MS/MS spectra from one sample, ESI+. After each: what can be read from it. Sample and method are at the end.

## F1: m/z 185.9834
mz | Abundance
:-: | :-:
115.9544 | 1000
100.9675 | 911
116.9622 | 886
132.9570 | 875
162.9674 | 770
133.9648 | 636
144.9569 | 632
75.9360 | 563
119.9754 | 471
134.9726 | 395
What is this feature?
Likely inorganic or metal-containing ion. Confidence 0.80. Elutes at 14 s.

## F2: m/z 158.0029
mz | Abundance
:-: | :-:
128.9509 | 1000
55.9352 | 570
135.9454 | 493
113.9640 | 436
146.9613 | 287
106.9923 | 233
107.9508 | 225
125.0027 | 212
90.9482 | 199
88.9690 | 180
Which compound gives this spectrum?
Likely inorganic or metal-containing ion. Confidence 0.80. Elutes at 6 s.

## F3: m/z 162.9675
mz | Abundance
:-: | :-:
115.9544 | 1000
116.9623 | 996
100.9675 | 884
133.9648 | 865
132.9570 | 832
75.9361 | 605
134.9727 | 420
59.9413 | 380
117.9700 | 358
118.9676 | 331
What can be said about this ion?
Likely inorganic or metal-containing ion. Confidence 0.80. Elutes at 14 s.

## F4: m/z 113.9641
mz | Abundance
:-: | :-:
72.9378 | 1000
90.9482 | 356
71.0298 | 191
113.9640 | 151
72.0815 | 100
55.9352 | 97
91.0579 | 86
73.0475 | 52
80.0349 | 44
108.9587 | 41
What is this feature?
Probably not a sample metabolite as such: iron adduct ion, FeC2H4NO+. Confidence 0.97. Elutes at 16 s.

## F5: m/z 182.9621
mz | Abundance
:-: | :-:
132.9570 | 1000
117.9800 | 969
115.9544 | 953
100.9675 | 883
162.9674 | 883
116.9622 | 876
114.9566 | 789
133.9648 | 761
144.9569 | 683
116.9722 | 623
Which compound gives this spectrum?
Likely inorganic or metal-containing ion. Confidence 0.65. Elutes at 14 s.

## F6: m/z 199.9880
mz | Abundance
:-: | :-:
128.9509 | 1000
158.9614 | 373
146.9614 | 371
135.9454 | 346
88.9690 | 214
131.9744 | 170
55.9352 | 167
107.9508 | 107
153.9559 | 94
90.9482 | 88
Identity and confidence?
Likely inorganic or metal-containing ion. Confidence 0.80. Elutes at 6 s.

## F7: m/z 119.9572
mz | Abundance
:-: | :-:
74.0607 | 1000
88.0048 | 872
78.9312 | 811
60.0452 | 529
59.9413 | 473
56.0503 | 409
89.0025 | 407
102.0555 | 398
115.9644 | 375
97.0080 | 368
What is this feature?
Likely inorganic or metal-containing ion. Confidence 0.80. Elutes at 13 s.

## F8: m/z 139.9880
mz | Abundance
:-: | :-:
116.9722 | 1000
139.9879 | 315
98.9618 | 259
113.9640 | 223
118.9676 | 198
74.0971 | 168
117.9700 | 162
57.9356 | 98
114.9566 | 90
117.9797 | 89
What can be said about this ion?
Likely inorganic or metal-containing ion. Confidence 0.80. Elutes at 13 s.

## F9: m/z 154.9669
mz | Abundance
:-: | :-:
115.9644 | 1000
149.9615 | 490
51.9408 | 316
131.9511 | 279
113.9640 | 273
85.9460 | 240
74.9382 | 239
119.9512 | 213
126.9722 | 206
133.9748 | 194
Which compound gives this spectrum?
Likely inorganic or metal-containing ion. Confidence 0.80. Elutes at 13 s.

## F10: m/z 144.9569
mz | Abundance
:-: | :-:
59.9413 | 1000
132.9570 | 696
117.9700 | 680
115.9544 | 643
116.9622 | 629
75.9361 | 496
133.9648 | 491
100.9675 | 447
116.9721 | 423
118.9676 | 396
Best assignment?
Likely inorganic or metal-containing ion. Confidence 0.80. Elutes at 14 s.

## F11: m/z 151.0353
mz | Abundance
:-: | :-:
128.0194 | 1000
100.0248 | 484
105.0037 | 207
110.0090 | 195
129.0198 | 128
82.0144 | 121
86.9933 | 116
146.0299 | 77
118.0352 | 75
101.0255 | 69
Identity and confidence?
Probably not a sample metabolite as such: magnesium adduct ion, MgC5H7N2O2+. Confidence 0.79. Elutes at 13 s.

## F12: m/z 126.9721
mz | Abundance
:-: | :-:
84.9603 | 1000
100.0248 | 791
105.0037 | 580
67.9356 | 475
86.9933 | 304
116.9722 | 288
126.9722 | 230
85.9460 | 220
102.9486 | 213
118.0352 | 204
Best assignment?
Likely inorganic or metal-containing ion. Confidence 0.80. Elutes at 12 s.

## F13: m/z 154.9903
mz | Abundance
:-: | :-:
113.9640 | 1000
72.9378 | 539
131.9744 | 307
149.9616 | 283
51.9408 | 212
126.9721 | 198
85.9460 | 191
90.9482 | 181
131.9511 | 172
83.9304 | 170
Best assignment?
Likely inorganic or metal-containing ion. Confidence 0.80. Elutes at 11 s.

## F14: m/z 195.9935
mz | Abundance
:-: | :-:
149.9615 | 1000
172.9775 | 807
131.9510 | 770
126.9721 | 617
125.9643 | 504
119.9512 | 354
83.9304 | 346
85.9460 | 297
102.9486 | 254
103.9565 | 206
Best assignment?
Likely inorganic or metal-containing ion. Confidence 0.80. Elutes at 12 s.

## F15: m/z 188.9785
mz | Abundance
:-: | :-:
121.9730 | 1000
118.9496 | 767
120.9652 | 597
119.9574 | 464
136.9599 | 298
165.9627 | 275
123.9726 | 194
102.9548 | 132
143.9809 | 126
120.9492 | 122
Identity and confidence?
Likely inorganic or metal-containing ion. Confidence 0.80. Elutes at 13 s.

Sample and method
Instrument: Q Exactive
Study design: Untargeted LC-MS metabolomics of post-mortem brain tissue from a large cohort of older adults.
Run type: blank
Project: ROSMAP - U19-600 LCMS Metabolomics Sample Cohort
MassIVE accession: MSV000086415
